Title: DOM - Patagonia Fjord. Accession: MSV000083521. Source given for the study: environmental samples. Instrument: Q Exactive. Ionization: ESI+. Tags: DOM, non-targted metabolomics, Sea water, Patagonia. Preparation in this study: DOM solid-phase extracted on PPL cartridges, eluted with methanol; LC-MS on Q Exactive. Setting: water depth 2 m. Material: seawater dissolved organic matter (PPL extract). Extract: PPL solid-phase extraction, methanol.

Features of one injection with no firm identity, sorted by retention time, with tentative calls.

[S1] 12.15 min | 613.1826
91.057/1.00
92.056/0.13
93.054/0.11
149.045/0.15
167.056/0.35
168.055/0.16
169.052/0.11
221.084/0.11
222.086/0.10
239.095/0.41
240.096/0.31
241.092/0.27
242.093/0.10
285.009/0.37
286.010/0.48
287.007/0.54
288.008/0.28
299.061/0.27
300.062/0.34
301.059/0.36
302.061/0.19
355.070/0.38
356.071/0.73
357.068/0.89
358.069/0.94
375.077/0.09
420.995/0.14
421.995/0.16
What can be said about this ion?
Fragments with one fitting formula: 168.055 C10H6N3+, 149.045 C5H9O5+, 93.054 C3H9O3+. No confident formula. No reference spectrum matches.

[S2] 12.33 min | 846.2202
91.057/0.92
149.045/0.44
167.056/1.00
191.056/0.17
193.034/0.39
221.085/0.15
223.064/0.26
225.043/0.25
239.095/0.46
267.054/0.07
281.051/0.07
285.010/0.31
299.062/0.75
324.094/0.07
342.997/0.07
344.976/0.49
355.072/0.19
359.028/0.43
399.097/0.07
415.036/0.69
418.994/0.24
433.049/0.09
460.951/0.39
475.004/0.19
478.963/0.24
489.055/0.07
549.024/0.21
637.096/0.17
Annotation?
Reads as siloxane background ion.

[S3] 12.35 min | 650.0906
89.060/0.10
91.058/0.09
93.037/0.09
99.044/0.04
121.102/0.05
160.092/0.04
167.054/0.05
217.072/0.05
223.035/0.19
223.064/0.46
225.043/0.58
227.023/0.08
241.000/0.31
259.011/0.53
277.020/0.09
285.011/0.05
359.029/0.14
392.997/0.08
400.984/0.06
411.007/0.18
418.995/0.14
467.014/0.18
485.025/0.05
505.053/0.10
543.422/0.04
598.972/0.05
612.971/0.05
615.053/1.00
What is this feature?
Losses from the precursor: H2O + NH3 to 615.053. Fragments with one fitting formula: 89.060 C4H9O2+. No confident formula. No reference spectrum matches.

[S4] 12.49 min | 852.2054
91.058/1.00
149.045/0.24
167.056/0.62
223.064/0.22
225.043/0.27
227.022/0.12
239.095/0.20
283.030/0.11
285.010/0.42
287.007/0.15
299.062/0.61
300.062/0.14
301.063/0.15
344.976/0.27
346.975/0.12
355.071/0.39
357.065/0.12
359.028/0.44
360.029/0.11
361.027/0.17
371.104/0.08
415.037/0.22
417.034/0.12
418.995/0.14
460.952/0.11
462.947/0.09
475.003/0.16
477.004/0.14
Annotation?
Reads as siloxane background ion.

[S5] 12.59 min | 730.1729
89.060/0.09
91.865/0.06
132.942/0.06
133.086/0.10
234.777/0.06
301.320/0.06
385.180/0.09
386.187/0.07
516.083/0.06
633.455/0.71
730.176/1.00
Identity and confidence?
Fragments with one fitting formula: 89.060 C4H9O2+. No confident formula. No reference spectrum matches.

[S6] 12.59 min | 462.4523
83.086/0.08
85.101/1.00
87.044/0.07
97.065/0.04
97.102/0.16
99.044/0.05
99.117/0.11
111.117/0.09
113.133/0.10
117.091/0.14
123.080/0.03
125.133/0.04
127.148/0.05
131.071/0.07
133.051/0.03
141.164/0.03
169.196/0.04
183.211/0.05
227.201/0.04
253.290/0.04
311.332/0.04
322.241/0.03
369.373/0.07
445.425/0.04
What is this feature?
Fragments with one fitting formula: 131.071 C6H11O3+, 127.148 C9H19+, 117.091 C6H13O2+, 113.133 C8H17+, 111.117 C8H15+, 99.117 C7H15+, 97.102 C7H13+, 87.044 C4H7O2+, 85.101 C6H13+, 83.086 C6H11+. No confident formula. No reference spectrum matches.

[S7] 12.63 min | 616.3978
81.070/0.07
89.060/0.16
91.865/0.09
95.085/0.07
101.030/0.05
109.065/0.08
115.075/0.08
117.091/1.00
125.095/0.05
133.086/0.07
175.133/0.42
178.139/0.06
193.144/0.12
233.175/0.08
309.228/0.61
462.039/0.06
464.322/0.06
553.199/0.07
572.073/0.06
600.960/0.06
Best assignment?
Fragments with one fitting formula: 117.091 C6H13O2+, 115.075 C6H11O2+, 109.065 C7H9O+, 95.085 C7H11+, 89.060 C4H9O2+, 81.070 C6H9+. No confident formula. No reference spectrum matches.

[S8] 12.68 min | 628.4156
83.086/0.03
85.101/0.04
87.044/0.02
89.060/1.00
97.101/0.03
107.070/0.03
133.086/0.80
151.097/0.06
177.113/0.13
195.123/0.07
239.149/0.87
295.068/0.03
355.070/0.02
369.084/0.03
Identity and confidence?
Fragments with one fitting formula: 151.097 C6H15O4+, 89.060 C4H9O2+. No confident formula. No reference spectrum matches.

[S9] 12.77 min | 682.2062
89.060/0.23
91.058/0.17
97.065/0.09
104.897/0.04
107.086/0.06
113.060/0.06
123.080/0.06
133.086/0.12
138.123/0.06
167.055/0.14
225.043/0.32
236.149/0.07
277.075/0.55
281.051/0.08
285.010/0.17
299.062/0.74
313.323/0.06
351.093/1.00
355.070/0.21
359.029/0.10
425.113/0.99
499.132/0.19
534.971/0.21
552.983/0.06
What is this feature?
Fragments with one fitting formula: 107.086 C8H11+, 97.065 C6H9O+, 89.060 C4H9O2+. No confident formula. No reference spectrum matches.

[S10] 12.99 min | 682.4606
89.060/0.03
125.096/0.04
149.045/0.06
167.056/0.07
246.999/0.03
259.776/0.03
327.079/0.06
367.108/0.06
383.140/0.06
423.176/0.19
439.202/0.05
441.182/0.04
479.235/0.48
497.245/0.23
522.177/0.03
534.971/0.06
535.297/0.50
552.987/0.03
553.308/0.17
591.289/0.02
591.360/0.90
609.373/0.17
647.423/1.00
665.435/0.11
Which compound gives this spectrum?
Losses from the precursor: H2O + NH3 to 647.423. Fragments with one fitting formula: 167.056 C6H7N4O2+. No confident formula. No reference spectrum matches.

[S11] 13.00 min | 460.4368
81.070/0.41 = C6H9+
83.086/0.51 = C6H11+
95.086/0.38 = C7H11+
97.101/0.51 = C7H13+
107.086/0.21 = C8H11+
109.101/0.40 = C8H13+
111.117/0.31 = C8H15+
119.086/0.17 = C9H11+
121.101/0.12
123.117/0.23 = C9H15+
125.132/0.16 = C9H17+
133.101/0.17
137.096/0.14 = C9H13O+
141.128/0.16 = C9H17O+
147.117/0.15 = C11H15+
149.133/0.12 = C11H17+
151.112/0.17 = C10H15O+
155.143/0.15 = C10H19O+
161.133/0.14 = C12H17+
175.148/0.16 = C13H19+
189.164/0.11 = C14H21+
193.159/0.12 = C13H21O+
245.227/0.44 = C18H29+
263.237/0.61
281.247/0.35
299.258/1.00
313.274/0.23
425.400/0.22 = C27H53O3+
What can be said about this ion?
Tentative composition C27H58NO4+. This ion alone may not settle the call.

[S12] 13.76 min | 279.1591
80.948/0.15
90.977/0.03
123.080/0.02
149.023/1.00 = C8H5O3+
237.908/0.03
261.149/0.03
279.157/0.12 = C16H23O4+ (precursor)
Identity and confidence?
C16H23O4+; most likely C16H22O4 as [M+H]+. No structure assigned. Likely class: Benzene and substituted derivatives.
Ranked candidates for C16H22O4 [M+H]+: Dibutyl phthalate, CCCCOC(=O)c1ccccc1C(=O)OCCCC: 0.30; MEHP, CCCCC(CC)COC(=O)c1ccccc1C(=O)O: 0.17; Diisobutyl phthalate, CC(C)COC(=O)c1ccccc1C(=O)OCC(C)C: 0.13; Octyl hydrogen phthalate, CCCCCCCCOC(=O)c1ccccc1C(=O)O: 0.06; something else: 0.34

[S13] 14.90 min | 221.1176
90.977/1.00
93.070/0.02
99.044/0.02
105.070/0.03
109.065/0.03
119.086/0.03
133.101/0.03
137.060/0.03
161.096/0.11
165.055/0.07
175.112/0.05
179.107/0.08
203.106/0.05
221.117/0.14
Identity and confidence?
Composition C13H17O3+; not identified further. Much of the strong signal is not assigned to this ion.
